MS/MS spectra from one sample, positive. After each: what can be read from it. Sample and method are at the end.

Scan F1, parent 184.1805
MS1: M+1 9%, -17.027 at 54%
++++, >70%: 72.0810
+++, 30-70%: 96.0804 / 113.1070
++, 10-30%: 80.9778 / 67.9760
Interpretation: Ion C10H22N3+, likely [M+H]+ of C10H21N3; structure open. It comes off at 10.3 min. Energy setting: 50.
Peak formulas, by exact mass: 72.0810: C4H10N+; 96.0804: C6H10N+ loss of C4H12N2; 113.1070: C6H13N2+ loss of C4H9N

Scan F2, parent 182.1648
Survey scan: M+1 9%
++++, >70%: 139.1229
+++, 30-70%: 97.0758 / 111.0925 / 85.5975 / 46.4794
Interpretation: Composition C10H20N3+; not identified further. It comes off at 10.3 min. Energy setting: 50.
Peak formulas, by exact mass: 97.0758: C5H9N2+ loss of C5H11N; 111.0925: C6H11N2+ loss of C4H9N; 139.1229: C8H15N2+ loss of C2H5N

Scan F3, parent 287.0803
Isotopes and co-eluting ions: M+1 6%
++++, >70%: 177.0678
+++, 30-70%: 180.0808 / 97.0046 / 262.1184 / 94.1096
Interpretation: Tentatively CCC1(COP(C)(=O)OC)COP(C)(=O)OC1 (C9H20O6P2, [M+H]+). This scan alone may not settle the call. It comes off at 10.3 min. Energy setting: 50.
Peak formulas, by exact mass: 97.0046: CH6O3P+; 177.0678: C7H14O3P+
Chance of each structure for C9H20O6P2 [M+H]+: 66% CCC1(COP(C)(=O)OC)COP(C)(=O)OC1; 34% other

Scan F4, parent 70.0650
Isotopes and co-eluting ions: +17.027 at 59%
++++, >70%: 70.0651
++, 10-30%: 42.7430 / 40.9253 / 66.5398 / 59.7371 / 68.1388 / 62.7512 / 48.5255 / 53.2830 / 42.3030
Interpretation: Composition C4H8N+; not identified further. Possibly formed in the source. Some main peaks are unassigned, so the spectrum may be mixed. It comes off at 10.3 min. Energy setting: 50.

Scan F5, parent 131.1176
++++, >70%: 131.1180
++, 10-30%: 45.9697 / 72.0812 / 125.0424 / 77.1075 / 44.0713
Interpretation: Composition C6H15N2O+; not identified further. This scan alone may not settle the call. The spectrum may be mixed. It comes off at 10.3 min. Energy setting: 50.

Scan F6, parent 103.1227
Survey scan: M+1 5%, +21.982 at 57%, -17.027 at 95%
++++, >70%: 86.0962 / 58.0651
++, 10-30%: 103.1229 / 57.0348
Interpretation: Ion C5H15N2+, likely [M+H]+ of C5H14N2; structure open. Likely class: Organonitrogen compounds. It comes off at 10.3 min. Energy setting: 50.
Peak formulas, by exact mass: 58.0651: C3H8N+ loss of C2H7N; 86.0962: C5H12N+ loss of NH3; 103.1229: C5H15N2+ precursor
Chance of each structure for C5H14N2 [M+H]+: 25% Dimethylaminopropylamine, CN(C)CCCN; 11% 2-methylbutane-1,1-diamine, CCC(C)C(N)N; 8% N-Isopropylethylenediamine, CC(C)NCCN; 56% other

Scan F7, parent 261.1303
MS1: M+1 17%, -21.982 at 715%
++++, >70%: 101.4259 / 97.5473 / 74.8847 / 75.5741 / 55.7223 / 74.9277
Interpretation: Tentative composition C10H22NaO6+. This ion alone may not settle the call. Some main peaks are unassigned, so the spectrum may be mixed. It comes off at 10.3 min. Energy setting: 50.

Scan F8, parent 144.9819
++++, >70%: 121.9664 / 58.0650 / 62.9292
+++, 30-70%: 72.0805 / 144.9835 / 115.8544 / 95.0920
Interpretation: Reads as inorganic or metal-containing ion. This scan alone may not settle the call. The spectrum may be mixed. It comes off at 10.3 min. Energy setting: 50.

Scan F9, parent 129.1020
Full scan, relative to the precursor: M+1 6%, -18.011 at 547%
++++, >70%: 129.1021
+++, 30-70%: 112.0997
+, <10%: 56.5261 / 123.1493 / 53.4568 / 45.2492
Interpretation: Composition C6H13N2O+; not identified further. This scan alone may not settle the call. It comes off at 10.3 min. Energy setting: 50.
Chance of each structure for C6H12N2O [M+H]+: 22% 1-oxido-4-aza-1-azoniabicyclo[2.2.2]octane, [O-][N+]12CCN(CC1)CC2; 4% CC1=[N+]([O-])CCCN1C (in silico); 74% other

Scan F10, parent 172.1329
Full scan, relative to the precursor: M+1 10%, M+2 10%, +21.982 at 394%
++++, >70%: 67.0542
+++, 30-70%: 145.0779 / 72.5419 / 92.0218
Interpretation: Composition C9H18NO2+; not identified further. Some main peaks are unassigned, so the spectrum may be mixed. It comes off at 10.3 min. Energy setting: 50.

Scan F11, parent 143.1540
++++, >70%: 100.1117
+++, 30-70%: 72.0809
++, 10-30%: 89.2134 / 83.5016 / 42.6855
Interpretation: Composition C8H19N2+; not identified further. The spectrum may be mixed. It comes off at 10.3 min. Energy setting: 50.
Peak formulas, by exact mass: 72.0809: C4H10N+ loss of C4H9N; 100.1117: C6H14N+ loss of C2H5N

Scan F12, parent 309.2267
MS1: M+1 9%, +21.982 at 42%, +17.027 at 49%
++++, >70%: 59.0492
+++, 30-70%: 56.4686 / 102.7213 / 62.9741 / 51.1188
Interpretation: Tentative composition C15H33O6+. This scan alone may not settle the call. Some main peaks are unassigned, so the spectrum may be mixed. It comes off at 10.3 min. Energy setting: 50.

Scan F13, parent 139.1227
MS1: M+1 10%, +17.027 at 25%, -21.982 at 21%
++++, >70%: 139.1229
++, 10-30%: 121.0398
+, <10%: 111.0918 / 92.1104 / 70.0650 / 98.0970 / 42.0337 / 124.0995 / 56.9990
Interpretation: Composition C8H15N2+; not identified further. It comes off at 10.3 min. Energy setting: 50.
Peak formulas, by exact mass: 42.0337: C2H4N+ loss of C6H11N; 70.0650: C4H8N+ loss of C4H7N; 98.0970: C6H12N+ loss of C2H3N; 111.0918: C6H11N2+ loss of C2H4; 139.1229: C8H15N2+ precursor

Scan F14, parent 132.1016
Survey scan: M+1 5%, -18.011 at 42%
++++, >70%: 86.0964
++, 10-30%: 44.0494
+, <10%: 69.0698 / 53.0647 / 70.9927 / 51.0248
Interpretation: Likely Leucine, CC(C)CC(N)C(=O)O or a close isomer (C6H13NO2, [M+H]+). Likely class: Carboxylic acids and derivatives. It comes off at 10.3 min. Energy setting: 50.
Peak formulas, by exact mass: 44.0494: C2H6N+ loss of C4H8O2; 69.0698: C5H9+ loss of CH5NO2; 86.0964: C5H12N+ loss of CH2O2
Chance of each structure for C6H13NO2 [M+H]+: 81% Leucine, CC(C)CC(N)C(=O)O; 19% other

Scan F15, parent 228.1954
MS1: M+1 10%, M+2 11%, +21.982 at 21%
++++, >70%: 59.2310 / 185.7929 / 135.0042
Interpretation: Composition C13H26NO2+; not identified further. This scan alone may not settle the call. Some main peaks are unassigned, so the spectrum may be mixed. It comes off at 10.3 min. Energy setting: 50.

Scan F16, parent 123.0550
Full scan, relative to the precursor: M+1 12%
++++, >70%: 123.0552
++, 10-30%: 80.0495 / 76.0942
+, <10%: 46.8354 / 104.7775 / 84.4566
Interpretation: Composition C6H7N2O+; not identified further. This scan alone may not settle the call. It comes off at 10.3 min. Energy setting: 50.

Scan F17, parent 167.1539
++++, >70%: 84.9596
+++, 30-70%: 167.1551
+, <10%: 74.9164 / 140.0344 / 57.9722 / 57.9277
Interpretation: Reads as inorganic or metal-containing ion. This scan alone may not settle the call. The spectrum may be mixed. It comes off at 10.3 min. Energy setting: 50.

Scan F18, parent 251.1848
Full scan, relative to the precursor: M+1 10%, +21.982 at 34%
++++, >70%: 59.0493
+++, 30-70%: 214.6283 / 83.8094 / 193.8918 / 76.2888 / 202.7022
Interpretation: Tentative composition C12H27O5+. This scan alone may not settle the call. Some main peaks are unassigned, so the spectrum may be mixed. It comes off at 10.3 min. Energy setting: 50.

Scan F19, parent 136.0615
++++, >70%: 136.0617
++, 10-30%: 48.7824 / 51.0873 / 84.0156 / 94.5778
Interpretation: Composition C5H6N5+; not identified further. This scan alone may not settle the call. It comes off at 10.3 min. Energy setting: 50.

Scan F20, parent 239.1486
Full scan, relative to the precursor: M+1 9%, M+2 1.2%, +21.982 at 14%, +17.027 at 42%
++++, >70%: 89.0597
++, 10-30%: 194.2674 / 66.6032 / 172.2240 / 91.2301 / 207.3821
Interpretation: Composition C10H23O6+; not identified further. This scan alone may not settle the call. Some main peaks are unassigned, so the spectrum may be mixed. It comes off at 10.3 min. Energy setting: 50.

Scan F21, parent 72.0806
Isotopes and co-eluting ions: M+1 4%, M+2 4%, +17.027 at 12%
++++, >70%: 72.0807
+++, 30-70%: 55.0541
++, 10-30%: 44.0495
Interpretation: Ion C4H10N+, likely [M+H]+ of C4H9N; structure open. It comes off at 10.3 min. Energy setting: 50.
Peak formulas, by exact mass: 44.0495: C2H6N+ loss of C2H4; 55.0541: C4H7+ loss of NH3; 72.0807: C4H10N+ precursor
Chance of each structure: 22% Pyrrolidine, C1CCNC1 as [M+H]+; 3% 1-aminobutan-2-ol, CCC(O)CN as [M+H-H2O]+; 75% other

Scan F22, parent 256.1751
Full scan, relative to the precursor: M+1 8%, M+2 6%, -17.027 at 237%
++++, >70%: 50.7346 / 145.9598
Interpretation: Tentative composition C10H26NO6+. This ion alone may not settle the call. Some main peaks are unassigned, so the spectrum may be mixed. It comes off at 10.3 min. Energy setting: 50.

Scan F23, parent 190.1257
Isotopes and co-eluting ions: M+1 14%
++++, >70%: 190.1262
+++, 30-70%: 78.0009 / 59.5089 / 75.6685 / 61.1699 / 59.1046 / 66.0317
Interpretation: Composition C9H20NOS+; not identified further. This scan alone may not settle the call. Some main peaks are unassigned, so the spectrum may be mixed. It comes off at 10.3 min. Energy setting: 50.

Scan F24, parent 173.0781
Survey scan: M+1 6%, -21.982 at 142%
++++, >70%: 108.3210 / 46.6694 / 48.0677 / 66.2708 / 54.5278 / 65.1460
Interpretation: Composition C6H14NaO4+; not identified further. This ion alone may not settle the call. Some main peaks are unassigned, so the spectrum may be mixed. It comes off at 10.3 min. Energy setting: 50.

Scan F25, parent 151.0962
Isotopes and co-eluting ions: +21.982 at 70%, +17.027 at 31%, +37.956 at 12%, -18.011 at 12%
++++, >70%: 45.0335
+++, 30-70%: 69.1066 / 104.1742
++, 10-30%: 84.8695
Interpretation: Likely Triethylene glycol, OCCOCCOCCO (C6H14O4, [M+H]+). Likely class: Organooxygen compounds. This scan alone may not settle the call. It comes off at 10.3 min. Energy setting: 50.
Peak formulas, by exact mass: 45.0335: C2H5O+
Chance of each structure for C6H14O4 [M+H]+: 72% Triethylene glycol, OCCOCCOCCO; 28% other

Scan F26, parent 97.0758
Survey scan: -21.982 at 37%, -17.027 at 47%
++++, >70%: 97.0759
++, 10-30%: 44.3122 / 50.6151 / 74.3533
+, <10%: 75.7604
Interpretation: Composition C5H9N2+; not identified further. This scan alone may not settle the call. It comes off at 10.3 min. Energy setting: 50.

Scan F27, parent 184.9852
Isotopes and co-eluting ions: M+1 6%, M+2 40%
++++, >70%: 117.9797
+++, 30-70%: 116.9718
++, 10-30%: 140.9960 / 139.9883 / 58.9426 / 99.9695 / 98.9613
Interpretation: Reads as inorganic or metal-containing ion. It comes off at 10.3 min. Energy setting: 50.

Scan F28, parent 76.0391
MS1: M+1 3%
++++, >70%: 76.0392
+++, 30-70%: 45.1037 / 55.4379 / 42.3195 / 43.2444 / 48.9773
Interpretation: Tentative composition C2H6NO2+. This scan alone may not settle the call. Some main peaks are unassigned, so the spectrum may be mixed. It comes off at 10.3 min. Energy setting: 50.

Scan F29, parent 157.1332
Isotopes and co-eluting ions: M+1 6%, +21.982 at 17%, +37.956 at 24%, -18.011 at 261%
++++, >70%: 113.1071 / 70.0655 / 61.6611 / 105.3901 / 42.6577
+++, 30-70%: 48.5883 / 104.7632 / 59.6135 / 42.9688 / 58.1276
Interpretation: Ion C8H17N2O+, likely [M+H]+ of C8H16N2O; structure open. Some main peaks are unassigned, so the spectrum may be mixed. It comes off at 10.3 min. Energy setting: 50.

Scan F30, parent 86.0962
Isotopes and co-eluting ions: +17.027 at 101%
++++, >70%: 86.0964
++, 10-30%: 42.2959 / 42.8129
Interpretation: Composition C5H12N+; not identified further. This scan alone may not settle the call. It comes off at 10.3 min. Energy setting: 50.

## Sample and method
Acquired on: Thermo Orbitrap Exploris 240
Run type: blank
Data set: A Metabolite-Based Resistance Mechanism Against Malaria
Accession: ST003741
